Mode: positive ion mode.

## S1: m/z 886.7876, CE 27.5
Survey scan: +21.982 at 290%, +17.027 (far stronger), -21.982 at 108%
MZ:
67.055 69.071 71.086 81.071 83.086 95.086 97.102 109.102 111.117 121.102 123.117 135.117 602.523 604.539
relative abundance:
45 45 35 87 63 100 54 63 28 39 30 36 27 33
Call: Ion formula probably C56H104NO6+. Retention 1301 s.
Annotated peaks: 67.055 C5H7+; 69.071 C5H9+; 71.086 C5H11+; 81.071 C6H9+; 83.086 C6H11+; 95.086 C7H11+; 97.102 C7H13+; 109.102 C8H13+; 111.117 C8H15+

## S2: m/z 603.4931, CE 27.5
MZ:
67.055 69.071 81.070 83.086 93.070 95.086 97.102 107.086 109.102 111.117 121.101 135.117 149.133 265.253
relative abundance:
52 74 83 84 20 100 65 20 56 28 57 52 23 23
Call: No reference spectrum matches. Tentative formulas, best first: C45H63+, score 0.83. Under C45H63+: fragments: 111.117 C8H15+, 109.102 C8H13+, 107.086 C8H11+, 97.102 C7H13+, 95.086 C7H11+, 93.070 C7H9+, 83.086 C6H11+, 81.070 C6H9+, 69.071 C5H9+, 67.055 C5H7+. The spectrum may be mixed. Retention 1296 s.

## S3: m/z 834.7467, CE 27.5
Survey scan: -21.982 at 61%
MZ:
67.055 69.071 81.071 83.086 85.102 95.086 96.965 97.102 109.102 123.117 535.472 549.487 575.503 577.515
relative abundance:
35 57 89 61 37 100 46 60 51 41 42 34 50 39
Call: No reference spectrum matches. No confident formula. Low-mass fragments fit 109.102 C8H13+, 97.102 C7H13+, 95.086 C7H11+, 85.102 C6H13+, 83.086 C6H11+, 81.071 C6H9+, 69.071 C5H9+, 67.055 C5H7+. Retention 1295 s.

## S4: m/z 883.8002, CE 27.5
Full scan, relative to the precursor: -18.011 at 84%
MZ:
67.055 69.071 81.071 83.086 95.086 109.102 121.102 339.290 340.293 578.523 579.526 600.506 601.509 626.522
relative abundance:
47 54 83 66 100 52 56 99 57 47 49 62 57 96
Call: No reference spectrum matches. No confident formula. Low-mass fragments fit 109.102 C8H13+, 95.086 C7H11+, 83.086 C6H11+, 81.071 C6H9+, 69.071 C5H9+, 67.055 C5H7+. Retention 1287 s.

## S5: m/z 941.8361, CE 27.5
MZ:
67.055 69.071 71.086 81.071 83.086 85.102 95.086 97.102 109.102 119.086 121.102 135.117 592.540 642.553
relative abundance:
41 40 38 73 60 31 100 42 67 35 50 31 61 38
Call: Ion formula probably C60H110NO6+. Retention 1295 s.

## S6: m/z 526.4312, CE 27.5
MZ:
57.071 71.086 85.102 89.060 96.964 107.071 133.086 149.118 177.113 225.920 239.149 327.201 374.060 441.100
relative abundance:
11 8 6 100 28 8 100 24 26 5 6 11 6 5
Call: C27H60NO8+; most likely C27H56O8 as [M+NH4]+. No structure assigned. Confidence 0.88. Retention 1285 s.
Chance of each structure for C27H56O8 [M+NH4]+: CCCCCCCCCCCCCOCCOCCOCCOCCOCCOCCOCCO: 0.23; CC(C)CCCCCCCCCCOCCOCCOCCOCCOCCOCCOCCO: 0.07; CCCCCCCCCCCC(C)OCCOCCOCCOCCOCCOCCOCCO (in silico): 0.04; none of these: 0.66
Annotated peaks: 57.071 C4H9+; 71.086 C5H11+; 85.102 C6H13+; 107.071 C4H11O3+; 239.149 C10H23O6+

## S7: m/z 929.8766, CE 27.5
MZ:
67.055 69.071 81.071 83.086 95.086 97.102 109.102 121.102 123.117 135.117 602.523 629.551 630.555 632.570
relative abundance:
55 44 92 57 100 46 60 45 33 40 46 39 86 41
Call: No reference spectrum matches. No confident formula. Low-mass fragments fit 109.102 C8H13+, 97.102 C7H13+, 95.086 C7H11+, 83.086 C6H11+, 81.071 C6H9+, 69.071 C5H9+, 67.055 C5H7+. The spectrum may be mixed. Retention 1287 s.

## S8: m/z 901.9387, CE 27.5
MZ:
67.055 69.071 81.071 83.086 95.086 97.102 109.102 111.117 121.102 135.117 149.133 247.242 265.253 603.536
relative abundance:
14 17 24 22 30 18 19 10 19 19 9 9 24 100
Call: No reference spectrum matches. No confident formula. Low-mass fragments fit 111.117 C8H15+, 109.102 C8H13+, 97.102 C7H13+, 95.086 C7H11+, 83.086 C6H11+, 81.071 C6H9+, 69.071 C5H9+, 67.055 C5H7+. The spectrum may be mixed. Retention 1284 s.

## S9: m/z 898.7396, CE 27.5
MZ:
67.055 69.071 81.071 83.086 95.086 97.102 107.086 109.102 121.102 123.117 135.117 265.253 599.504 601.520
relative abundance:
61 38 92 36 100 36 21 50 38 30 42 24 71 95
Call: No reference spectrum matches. No confident formula. Low-mass fragments fit 109.102 C8H13+, 107.086 C8H11+, 97.102 C7H13+, 95.086 C7H11+, 83.086 C6H11+, 81.071 C6H9+, 69.071 C5H9+, 67.055 C5H7+. Retention 1290 s.

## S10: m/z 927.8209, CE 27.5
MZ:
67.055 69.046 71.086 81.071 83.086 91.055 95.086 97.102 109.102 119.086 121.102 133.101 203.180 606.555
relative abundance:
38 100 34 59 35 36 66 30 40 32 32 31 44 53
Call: Composition C59H108NO6+; not identified further. The selected precursor is its M+1 isotope peak. Confidence 0.98. Retention 1294 s.

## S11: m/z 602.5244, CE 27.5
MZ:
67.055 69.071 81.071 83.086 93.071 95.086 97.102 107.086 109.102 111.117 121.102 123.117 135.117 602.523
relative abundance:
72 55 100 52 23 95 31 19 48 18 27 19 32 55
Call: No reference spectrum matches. No confident formula. Low-mass fragments fit 111.117 C8H15+, 109.102 C8H13+, 107.086 C8H11+, 97.102 C7H13+, 95.086 C7H11+, 93.071 C7H9+, 83.086 C6H11+, 81.071 C6H9+, 69.071 C5H9+, 67.055 C5H7+. Retention 1288 s.

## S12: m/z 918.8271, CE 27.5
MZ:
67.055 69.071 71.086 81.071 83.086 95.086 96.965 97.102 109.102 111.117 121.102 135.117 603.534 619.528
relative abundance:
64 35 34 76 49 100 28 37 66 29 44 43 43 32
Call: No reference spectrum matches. No confident formula. Low-mass fragments fit 111.117 C8H15+, 109.102 C8H13+, 97.102 C7H13+, 95.086 C7H11+, 83.086 C6H11+, 81.071 C6H9+, 71.086 C5H11+, 69.071 C5H9+, 67.055 C5H7+. The spectrum may be mixed. Retention 1284 s.

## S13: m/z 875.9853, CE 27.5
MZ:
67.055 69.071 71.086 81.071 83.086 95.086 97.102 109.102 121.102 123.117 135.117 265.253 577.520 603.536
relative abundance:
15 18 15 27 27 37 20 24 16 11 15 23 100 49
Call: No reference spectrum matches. No confident formula. Low-mass fragments fit 109.102 C8H13+, 97.102 C7H13+, 95.086 C7H11+, 83.086 C6H11+, 81.071 C6H9+, 71.086 C5H11+, 69.071 C5H9+, 67.055 C5H7+. The spectrum may be mixed. Retention 1292 s.

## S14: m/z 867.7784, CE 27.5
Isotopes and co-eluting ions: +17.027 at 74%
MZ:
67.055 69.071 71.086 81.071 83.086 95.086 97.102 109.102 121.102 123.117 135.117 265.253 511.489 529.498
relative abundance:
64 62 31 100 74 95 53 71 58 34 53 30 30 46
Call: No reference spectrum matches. No confident formula. Low-mass fragments fit 109.102 C8H13+, 97.102 C7H13+, 95.086 C7H11+, 83.086 C6H11+, 81.071 C6H9+, 71.086 C5H11+, 69.071 C5H9+, 67.055 C5H7+. Retention 1290 s.

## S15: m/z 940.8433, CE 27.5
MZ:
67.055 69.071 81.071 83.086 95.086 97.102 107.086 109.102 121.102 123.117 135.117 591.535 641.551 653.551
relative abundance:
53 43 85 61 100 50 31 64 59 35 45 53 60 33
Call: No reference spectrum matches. No confident formula. Low-mass fragments fit 109.102 C8H13+, 107.086 C8H11+, 97.102 C7H13+, 95.086 C7H11+, 83.086 C6H11+, 81.071 C6H9+, 69.071 C5H9+, 67.055 C5H7+. The spectrum may be mixed. Retention 1285 s.

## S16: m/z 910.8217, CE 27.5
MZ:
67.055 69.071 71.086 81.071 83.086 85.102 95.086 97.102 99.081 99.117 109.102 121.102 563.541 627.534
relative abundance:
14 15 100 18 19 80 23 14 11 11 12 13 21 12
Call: Ion formula probably C59H108NO5+. Confidence 0.52. Retention 1301 s.
Annotated peaks: 67.055 C5H7+; 69.071 C5H9+; 71.086 C5H11+; 81.071 C6H9+; 83.086 C6H11+; 85.102 C6H13+; 95.086 C7H11+; 97.102 C7H13+; 99.081 C6H11O+; 99.117 C7H15+; 109.102 C8H13+; 563.541 C37H71O3+

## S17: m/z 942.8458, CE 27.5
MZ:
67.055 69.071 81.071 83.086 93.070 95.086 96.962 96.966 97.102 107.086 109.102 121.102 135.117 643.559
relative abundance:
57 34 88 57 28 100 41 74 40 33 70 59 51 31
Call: Ion formula probably C60H112NO6+. Retention 1287 s.
Annotated peaks: 67.055 C5H7+; 69.071 C5H9+; 81.071 C6H9+; 83.086 C6H11+; 93.070 C7H9+; 95.086 C7H11+; 97.102 C7H13+; 107.086 C8H11+; 109.102 C8H13+

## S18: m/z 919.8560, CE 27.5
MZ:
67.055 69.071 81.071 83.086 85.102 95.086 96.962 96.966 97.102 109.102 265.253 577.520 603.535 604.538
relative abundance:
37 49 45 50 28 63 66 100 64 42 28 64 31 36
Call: Ion formula probably C58H112NO6+. The selected precursor is its M+1 isotope peak. Confidence 0.67. Retention 1293 s.

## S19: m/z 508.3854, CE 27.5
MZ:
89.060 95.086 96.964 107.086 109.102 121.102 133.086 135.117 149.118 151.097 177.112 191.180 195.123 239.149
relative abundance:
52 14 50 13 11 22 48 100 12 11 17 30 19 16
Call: C26H54NO8+; most likely C26H50O8 as [M+NH4]+. No structure assigned. Confidence 0.75. Retention 1284 s.
Annotated peaks: 89.060 C4H9O2+; 95.086 C7H11+; 107.086 C8H11+; 109.102 C8H13+; 133.086 C6H13O3+; 151.097 C6H15O4+; 177.112 C8H17O4+; 191.180 C14H23+; 195.123 C8H19O5+; 239.149 C10H23O6+

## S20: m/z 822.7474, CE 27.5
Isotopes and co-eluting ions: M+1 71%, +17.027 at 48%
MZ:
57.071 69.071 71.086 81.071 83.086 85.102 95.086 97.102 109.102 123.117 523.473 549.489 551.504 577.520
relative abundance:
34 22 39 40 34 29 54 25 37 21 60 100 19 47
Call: Ion formula probably C51H98NO6+. Retention 1284 s.

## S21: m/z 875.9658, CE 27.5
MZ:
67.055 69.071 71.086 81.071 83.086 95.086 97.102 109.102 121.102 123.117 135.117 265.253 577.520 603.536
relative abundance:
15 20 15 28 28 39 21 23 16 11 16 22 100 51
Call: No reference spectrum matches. No confident formula. Low-mass fragments fit 109.102 C8H13+, 97.102 C7H13+, 95.086 C7H11+, 83.086 C6H11+, 81.071 C6H9+, 71.086 C5H11+, 69.071 C5H9+, 67.055 C5H7+. The spectrum may be mixed. Retention 1297 s.

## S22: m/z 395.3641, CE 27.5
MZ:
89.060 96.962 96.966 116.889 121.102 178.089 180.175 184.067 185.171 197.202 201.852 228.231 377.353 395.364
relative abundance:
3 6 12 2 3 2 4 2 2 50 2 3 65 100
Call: Ion formula probably C24H47N2O2+. Confidence 0.78. Retention 1295 s.
Chance of each structure for C24H46N2O2 [M+H]+: 1,14-diazacyclohexacosane-2,15-dione, O=C1CCCCCCCCCCCNC(=O)CCCCCCCCCCCN1: 0.35; none of these: 0.65
Annotated peaks: 180.175 C12H22N+; 197.202 C12H25N2+; 377.353 C24H45N2O+ (H2O lost); 395.364 C24H47N2O2+ precursor

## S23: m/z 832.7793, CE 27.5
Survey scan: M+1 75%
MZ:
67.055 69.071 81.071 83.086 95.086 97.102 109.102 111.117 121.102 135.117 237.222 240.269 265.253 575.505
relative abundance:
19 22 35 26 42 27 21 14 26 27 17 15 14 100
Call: Ion formula probably C53H102NO5+. Retention 1296 s.
Annotated peaks: 67.055 C5H7+; 69.071 C5H9+; 81.071 C6H9+; 83.086 C6H11+; 95.086 C7H11+; 97.102 C7H13+; 109.102 C8H13+; 111.117 C8H15+; 237.222 C16H29O+; 240.269 C16H34N+; 265.253 C18H33O+; 575.505 C37H67O4+

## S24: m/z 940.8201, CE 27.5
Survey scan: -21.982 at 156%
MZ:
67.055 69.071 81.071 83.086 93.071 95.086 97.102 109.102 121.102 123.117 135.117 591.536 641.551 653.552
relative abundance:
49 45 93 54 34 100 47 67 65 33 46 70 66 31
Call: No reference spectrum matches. No confident formula. Low-mass fragments fit 109.102 C8H13+, 97.102 C7H13+, 95.086 C7H11+, 93.071 C7H9+, 83.086 C6H11+, 81.071 C6H9+, 69.071 C5H9+, 67.055 C5H7+. Retention 1285 s.

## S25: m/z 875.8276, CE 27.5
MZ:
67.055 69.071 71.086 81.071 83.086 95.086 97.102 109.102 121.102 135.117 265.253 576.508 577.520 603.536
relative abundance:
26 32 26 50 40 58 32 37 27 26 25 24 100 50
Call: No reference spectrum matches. No confident formula. Low-mass fragments fit 109.102 C8H13+, 97.102 C7H13+, 95.086 C7H11+, 83.086 C6H11+, 81.071 C6H9+, 71.086 C5H11+, 69.071 C5H9+, 67.055 C5H7+. The spectrum may be mixed. Retention 1298 s.

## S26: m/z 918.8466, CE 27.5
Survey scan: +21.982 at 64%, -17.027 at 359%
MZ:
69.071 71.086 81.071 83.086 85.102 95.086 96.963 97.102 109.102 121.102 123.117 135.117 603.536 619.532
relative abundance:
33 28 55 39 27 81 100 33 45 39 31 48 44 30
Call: Composition C58H112NO6+; not identified further. Class: Glycerolipids. A better scan would help confirm this. Confidence 0.95. Retention 1284 s.
Annotated peaks: 69.071 C5H9+; 71.086 C5H11+; 81.071 C6H9+; 83.086 C6H11+; 85.102 C6H13+; 95.086 C7H11+; 97.102 C7H13+; 109.102 C8H13+; 603.536 C39H71O4+; 619.532 C39H71O5+

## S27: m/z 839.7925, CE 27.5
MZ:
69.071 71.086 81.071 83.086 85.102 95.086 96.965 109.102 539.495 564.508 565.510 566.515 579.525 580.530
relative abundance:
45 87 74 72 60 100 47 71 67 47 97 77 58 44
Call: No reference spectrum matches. No confident formula. Low-mass fragments fit 109.102 C8H13+, 95.086 C7H11+, 85.102 C6H13+, 83.086 C6H11+, 81.071 C6H9+, 71.086 C5H11+, 69.071 C5H9+. The spectrum may be mixed. Retention 1285 s.

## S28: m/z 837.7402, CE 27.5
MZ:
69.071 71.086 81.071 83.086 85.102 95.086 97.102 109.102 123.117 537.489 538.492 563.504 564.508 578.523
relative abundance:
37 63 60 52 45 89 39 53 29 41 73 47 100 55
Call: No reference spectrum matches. No confident formula. Low-mass fragments fit 109.102 C8H13+, 97.102 C7H13+, 95.086 C7H11+, 85.102 C6H13+, 83.086 C6H11+, 81.071 C6H9+, 71.086 C5H11+, 69.071 C5H9+. The spectrum may be mixed. Retention 1287 s.

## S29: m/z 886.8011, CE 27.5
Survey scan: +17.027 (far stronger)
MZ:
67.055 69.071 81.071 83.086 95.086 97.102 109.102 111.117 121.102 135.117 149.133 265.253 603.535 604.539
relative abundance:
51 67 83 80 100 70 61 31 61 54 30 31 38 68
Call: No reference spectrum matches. No confident formula. Low-mass fragments fit 111.117 C8H15+, 109.102 C8H13+, 97.102 C7H13+, 95.086 C7H11+, 83.086 C6H11+, 81.071 C6H9+, 69.071 C5H9+, 67.055 C5H7+. Retention 1290 s.

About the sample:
Species: Homo sapiens
Instrument: Thermo Q Exactive Orbitrap
Study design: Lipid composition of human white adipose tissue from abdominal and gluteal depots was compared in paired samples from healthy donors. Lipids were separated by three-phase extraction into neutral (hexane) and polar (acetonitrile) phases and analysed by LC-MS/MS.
Clinical group: healthy
Material: adipose tissue
Extract: hexane phase (neutral lipids)
Sample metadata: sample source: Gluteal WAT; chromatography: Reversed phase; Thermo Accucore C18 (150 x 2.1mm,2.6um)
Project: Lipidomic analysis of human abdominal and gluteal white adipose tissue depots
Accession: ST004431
